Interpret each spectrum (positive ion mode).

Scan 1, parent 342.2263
86.060	100	C4H8NO+
306.205	45	C18H28NO3+ (2 H2O lost)
196.094	40
188.068	36
95.085	32	C7H11+
288.195	25	C18H26NO2+ (3 H2O lost)
175.148	22	C13H19+
161.132	22	C12H17+
179.143	19	C12H19O+
81.070	18	C6H9+
260.200	17	C17H26NO+ (CH6O4 lost)
163.072	17
314.178	16
221.153	15	C14H21O2+
121.101	15
268.173	15
183.065	14	C9H11O4+
239.163	14	C14H23O3+
Assignment: Likely formula C18H31NO5 ([M+H]+, ion C18H32NO5+). tR 251 s.

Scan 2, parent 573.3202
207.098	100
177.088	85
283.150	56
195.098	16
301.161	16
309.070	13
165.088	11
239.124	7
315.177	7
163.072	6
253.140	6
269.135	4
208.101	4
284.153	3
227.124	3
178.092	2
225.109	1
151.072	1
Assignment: Tentative composition C36H45O6+. Another ion of the same compound would help confirm this. Much of the strong signal is not assigned to this ion. tR 251 s.

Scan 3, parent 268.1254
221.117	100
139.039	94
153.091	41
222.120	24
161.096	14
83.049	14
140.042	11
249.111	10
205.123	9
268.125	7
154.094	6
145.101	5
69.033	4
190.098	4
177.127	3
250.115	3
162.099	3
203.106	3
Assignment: Tentative composition C14H19O5+. The selected precursor is its M+1 isotope peak. tR 251 s.

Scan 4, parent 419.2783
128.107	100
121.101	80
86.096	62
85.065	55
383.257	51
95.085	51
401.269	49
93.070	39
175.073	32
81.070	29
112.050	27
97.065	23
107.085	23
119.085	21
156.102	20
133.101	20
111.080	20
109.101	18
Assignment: Neutral losses: H2O to 401.269, 2 H2O to 383.257. Fragments with one fitting formula: 156.102 C8H14NO2+, 133.101 C10H13+, 128.107 C7H14NO+, 119.085 C9H11+, 112.050 C4H6N3O+, 111.080 C7H11O+, 109.101 C8H13+, 107.085 C8H11+, 97.065 C6H9O+, 95.085 C7H11+, 93.070 C7H9+, 86.096 C5H12N+, 85.065 C5H9O+, 81.070 C6H9+. Possible markers: 86.096 (leucine or isoleucine immonium). tR 254 s.

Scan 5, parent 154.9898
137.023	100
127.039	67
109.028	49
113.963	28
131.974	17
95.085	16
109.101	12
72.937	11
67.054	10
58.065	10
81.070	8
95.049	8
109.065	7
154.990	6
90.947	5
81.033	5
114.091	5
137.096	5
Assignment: Probably not a sample metabolite as such: iron adduct ion, FeC4H7N2O+. This scan alone may not settle the call. tR 255 s.

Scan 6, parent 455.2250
455.225	100	C22H32N4NaO5+ precursor
349.184	44	C15H26N4NaO4+
331.173	19	C15H24N4NaO3+
313.163	14	C15H22N4NaO2+
321.188	6	C14H26N4NaO3+
350.186	4
306.141	3	C13H21N3NaO4+
341.109	2	C16H18N2NaO5+
332.176	2
250.152	2
292.126	2
111.080	1
95.085	1
281.154	1
86.096	1
232.128	1
208.069	1
107.085	1
Assignment: [M+Na]+ of C22H32N4O5; a weak lead is CC(C)CC1NC(=O)C(C)N(C)C(=O)CNC(=O)C(C(O)c2ccccc2)N(C)C1=O or something close to it. tR 249 s.
Structure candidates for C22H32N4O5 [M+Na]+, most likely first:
CC(C)CC1NC(=O)C(C)N(C)C(=O)CNC(=O)C(C(O)c2ccccc2)N(C)C1=O: 50%
other: 50%

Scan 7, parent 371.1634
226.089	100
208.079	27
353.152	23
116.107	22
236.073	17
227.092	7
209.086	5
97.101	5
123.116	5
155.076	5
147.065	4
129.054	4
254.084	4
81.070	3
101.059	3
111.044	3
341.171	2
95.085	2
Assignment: Fragments with one fitting formula: 123.116 C9H15+, 116.107 C6H14NO+, 97.101 C7H13+. Candidate ion formulas, none certain: C17H27N2O5S+ (score 0.20, explains 86%). tR 253 s.

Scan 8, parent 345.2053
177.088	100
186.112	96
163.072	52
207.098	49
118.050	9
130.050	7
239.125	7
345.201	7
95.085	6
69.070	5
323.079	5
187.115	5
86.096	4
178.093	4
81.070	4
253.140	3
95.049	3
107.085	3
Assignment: Ion formula C21H29O4+; adduct and structure open. This scan alone may not settle the call. Much of the strong signal is not assigned to this ion. tR 250 s.

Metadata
Source: Alternaria
Instrument: Q Exactive
Time: 3 weeks
Method: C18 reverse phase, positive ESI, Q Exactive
Extract: ethyl acetate
Material: fungal culture extract
Project: Chemical and Genetic Fungal Diversity
Repository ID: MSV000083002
